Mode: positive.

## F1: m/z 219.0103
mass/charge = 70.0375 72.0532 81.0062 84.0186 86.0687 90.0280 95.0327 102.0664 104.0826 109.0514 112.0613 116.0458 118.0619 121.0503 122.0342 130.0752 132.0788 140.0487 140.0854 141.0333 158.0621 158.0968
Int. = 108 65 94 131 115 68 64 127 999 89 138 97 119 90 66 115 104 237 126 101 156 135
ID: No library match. Formula: undetermined. By mass alone: 122.0342 C5H4N3O+. Eluted at 0.3 min.

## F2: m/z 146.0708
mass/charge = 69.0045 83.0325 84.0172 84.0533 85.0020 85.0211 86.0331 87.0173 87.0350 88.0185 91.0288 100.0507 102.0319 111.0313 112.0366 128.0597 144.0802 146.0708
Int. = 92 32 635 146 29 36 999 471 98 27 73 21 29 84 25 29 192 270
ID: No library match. Formula: undetermined. By mass alone: 91.0288 C5H3N2+. Eluted at 0.3 min.

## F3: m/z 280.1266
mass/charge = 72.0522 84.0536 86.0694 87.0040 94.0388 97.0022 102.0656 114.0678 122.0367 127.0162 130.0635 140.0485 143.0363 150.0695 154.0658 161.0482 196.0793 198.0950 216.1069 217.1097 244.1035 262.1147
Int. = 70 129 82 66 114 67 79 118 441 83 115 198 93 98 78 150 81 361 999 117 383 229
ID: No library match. Formula: undetermined. Losses from the precursor: H2O to 262.1147. By mass alone: 102.0656 C3H8N3O+. Eluted at 0.4 min.

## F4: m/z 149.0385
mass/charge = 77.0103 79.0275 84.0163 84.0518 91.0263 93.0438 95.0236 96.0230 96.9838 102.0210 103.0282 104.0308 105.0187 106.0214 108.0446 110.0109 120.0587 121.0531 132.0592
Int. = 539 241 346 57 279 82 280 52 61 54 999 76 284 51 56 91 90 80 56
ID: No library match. Formula: undetermined. Eluted at 0.6 min.

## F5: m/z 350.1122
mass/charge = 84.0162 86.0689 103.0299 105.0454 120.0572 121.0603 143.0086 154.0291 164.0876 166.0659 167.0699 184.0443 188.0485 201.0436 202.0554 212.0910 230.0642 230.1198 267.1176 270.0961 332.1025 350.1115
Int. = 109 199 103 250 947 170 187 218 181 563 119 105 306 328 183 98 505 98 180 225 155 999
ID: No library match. Formula: undetermined. By mass alone: 166.0659 C12H8N+. Eluted at 0.6 min.

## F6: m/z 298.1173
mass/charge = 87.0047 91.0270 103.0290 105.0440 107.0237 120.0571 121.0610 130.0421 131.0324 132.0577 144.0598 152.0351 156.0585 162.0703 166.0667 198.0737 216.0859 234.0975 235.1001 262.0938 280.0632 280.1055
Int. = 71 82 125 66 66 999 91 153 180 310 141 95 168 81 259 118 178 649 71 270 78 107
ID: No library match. Candidate ion formulas, none certain: C9H21N3O6P+, score 0.12. Losses from the precursor: H2O to 280.1055. By mass alone: 105.0440 C6H5N2+. Eluted at 0.6 min.

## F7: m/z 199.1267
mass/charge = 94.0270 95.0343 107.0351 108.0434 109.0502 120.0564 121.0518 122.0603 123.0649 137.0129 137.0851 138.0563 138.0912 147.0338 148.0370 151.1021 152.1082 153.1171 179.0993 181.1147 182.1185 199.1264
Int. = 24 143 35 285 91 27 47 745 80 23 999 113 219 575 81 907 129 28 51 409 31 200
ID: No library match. Formula: undetermined. Losses from the precursor: H2O to 181.1147. Eluted at 0.6 min.

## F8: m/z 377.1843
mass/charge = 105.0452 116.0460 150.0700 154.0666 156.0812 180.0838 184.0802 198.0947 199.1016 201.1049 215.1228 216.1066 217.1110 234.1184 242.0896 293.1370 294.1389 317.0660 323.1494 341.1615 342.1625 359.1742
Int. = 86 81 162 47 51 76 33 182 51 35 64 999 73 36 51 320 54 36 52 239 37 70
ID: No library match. Formula: undetermined. Losses from the precursor: 2 H2O to 341.1615. By mass alone: 156.0812 C11H10N+, 105.0452 C6H5N2+. Eluted at 0.6 min.

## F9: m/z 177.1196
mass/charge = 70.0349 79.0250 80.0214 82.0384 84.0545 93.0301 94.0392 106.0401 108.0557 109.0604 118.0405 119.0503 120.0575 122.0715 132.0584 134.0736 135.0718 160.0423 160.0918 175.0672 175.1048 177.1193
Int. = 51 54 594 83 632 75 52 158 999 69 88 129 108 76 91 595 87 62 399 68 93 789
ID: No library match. Formula: undetermined. Losses from the precursor: NH3 to 160.0918. Eluted at 0.7 min.

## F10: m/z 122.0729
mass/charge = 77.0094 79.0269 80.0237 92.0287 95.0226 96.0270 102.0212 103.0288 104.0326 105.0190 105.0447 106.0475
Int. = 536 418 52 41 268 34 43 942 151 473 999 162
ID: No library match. Formula: undetermined. By mass alone: 105.0447 C6H5N2+. Eluted at 0.8 min.

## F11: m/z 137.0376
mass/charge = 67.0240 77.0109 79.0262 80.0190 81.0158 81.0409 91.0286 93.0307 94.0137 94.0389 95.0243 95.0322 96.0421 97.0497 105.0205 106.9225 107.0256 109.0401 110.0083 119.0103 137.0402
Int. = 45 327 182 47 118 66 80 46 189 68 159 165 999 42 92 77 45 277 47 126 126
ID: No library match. Formula: undetermined. Eluted at 1.0 min.

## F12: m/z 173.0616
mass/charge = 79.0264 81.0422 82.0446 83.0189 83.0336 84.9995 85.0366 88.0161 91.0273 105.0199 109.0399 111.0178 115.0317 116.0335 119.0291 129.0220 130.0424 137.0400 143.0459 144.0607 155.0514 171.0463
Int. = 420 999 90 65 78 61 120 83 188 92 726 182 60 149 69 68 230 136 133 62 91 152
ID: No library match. Formula: undetermined. Losses from the precursor: 2 H2O to 137.0400. Eluted at 1.0 min.

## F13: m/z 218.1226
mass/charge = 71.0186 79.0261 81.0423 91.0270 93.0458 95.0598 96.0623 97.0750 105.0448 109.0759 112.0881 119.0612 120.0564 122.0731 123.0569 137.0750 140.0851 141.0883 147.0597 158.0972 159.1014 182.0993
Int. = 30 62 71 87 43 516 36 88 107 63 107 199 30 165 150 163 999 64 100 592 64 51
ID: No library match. Formula: undetermined. Eluted at 1.2 min.

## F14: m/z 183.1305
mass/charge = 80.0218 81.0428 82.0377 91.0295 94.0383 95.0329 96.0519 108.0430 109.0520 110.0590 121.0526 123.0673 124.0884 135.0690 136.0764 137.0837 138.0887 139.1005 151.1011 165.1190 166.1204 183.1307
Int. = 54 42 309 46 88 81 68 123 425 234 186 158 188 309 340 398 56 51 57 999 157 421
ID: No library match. Formula: undetermined. Losses from the precursor: H2O to 165.1190. Eluted at 1.5 min.

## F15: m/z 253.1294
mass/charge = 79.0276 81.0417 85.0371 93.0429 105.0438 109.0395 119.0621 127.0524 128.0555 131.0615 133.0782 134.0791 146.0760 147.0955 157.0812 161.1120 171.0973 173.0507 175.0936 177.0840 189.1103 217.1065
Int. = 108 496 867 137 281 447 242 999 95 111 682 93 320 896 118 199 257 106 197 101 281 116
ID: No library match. Formula: undetermined. By mass alone: 109.0395 C5H5N2O+. Eluted at 1.5 min.

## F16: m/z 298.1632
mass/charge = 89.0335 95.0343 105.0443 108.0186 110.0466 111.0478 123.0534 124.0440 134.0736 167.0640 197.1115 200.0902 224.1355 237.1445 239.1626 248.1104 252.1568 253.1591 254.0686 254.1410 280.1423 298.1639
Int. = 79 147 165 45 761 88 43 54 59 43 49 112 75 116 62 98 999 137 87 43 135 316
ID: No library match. Formula: undetermined. Losses from the precursor: CH2O2 to 252.1568. By mass alone: 105.0443 C6H5N2+. Eluted at 1.8 min.

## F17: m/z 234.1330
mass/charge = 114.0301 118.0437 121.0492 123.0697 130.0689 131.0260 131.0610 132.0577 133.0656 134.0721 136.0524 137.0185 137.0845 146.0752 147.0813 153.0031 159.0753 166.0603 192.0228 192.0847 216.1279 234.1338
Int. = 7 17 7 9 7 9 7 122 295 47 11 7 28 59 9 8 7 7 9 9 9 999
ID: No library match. Candidate ion formulas, none certain: C10H20NO5+, score 0.27. Eluted at 1.9 min.

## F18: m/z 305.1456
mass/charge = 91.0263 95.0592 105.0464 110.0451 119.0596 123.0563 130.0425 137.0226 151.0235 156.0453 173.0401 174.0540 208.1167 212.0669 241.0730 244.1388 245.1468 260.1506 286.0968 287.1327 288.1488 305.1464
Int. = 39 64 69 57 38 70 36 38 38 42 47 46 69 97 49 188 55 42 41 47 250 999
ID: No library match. Formula: undetermined. By mass alone: 119.0596 C7H7N2+. Eluted at 2.1 min.

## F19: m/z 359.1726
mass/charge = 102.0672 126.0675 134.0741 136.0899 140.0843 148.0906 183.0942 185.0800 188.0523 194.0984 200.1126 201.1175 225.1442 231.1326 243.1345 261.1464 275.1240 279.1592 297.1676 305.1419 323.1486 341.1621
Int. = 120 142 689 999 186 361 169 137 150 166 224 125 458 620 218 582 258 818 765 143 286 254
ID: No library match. Formula: undetermined. Losses from the precursor: H2O to 341.1621. Eluted at 2.2 min.

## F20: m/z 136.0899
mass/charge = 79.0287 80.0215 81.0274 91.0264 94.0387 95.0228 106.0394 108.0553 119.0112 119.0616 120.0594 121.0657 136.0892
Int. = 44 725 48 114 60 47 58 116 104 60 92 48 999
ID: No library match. Formula: undetermined. Eluted at 2.2 min.

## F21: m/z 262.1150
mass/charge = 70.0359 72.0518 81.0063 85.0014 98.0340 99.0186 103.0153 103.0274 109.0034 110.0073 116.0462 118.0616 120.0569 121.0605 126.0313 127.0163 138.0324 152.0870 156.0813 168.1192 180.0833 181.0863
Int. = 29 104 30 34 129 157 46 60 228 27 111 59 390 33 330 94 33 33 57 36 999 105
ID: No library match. Formula: undetermined. By mass alone: 99.0186 C3H3N2O2+, 98.0340 C3H4N3O+. Eluted at 2.3 min.

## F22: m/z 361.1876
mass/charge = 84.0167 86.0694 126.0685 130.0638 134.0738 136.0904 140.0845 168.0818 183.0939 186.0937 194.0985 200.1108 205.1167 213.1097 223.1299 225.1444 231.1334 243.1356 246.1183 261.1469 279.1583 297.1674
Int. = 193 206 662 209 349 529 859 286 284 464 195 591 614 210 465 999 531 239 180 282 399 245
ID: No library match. Formula: undetermined. Eluted at 2.3 min.

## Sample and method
Species named by the depositors: Several mushrooms species
MS platform: impact HD
Sample: extract: methanol; setting: wild collected, mushroom festival, rural; material: mushroom fruiting body tissue
Data set: Mount Pisgah Mushrooms 2019 Samples
Repository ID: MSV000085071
